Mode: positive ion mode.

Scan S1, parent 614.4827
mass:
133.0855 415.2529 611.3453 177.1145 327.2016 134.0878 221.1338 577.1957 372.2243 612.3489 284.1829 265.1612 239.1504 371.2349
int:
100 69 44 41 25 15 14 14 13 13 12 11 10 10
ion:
[C6H13O3+] [C18H39O10+ loss of C13H29N] - [C11H15NO+•] [C14H31O8+] - - - - - - - - -
Which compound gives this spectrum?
Best ion formula, uncertain: C31H68NO10+. Estimated probability 0.73. Observed at 6.8 min.

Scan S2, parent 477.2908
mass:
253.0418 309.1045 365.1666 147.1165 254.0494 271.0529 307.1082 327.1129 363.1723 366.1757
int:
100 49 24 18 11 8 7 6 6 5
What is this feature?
Ranked ion formulas (unconfirmed): C31H42O2P+ (score 0.30, explains 76%). Small ions: 147.1165 C11H15+. Observed at 8.7 min.

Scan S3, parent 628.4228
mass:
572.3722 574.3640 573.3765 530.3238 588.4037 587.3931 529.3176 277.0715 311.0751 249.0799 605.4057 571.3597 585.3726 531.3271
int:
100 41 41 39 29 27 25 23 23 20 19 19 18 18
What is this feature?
Ranked ion formulas (unconfirmed): C37H58NO7+ (score 0.08, explains 54%). Observed at 10.0 min.

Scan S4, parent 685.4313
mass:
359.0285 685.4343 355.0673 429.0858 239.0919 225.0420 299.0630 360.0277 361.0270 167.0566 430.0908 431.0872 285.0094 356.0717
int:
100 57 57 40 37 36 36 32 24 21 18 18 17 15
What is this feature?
Likely siloxane background ion. Estimated probability 0.95. Observed at 10.2 min.

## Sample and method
Acquired on: maXis
This injection: run type: blank; method: positive ESI, C18, maXis qTOF
Dataset: BileAcid - AnimalExtracts 88 positive
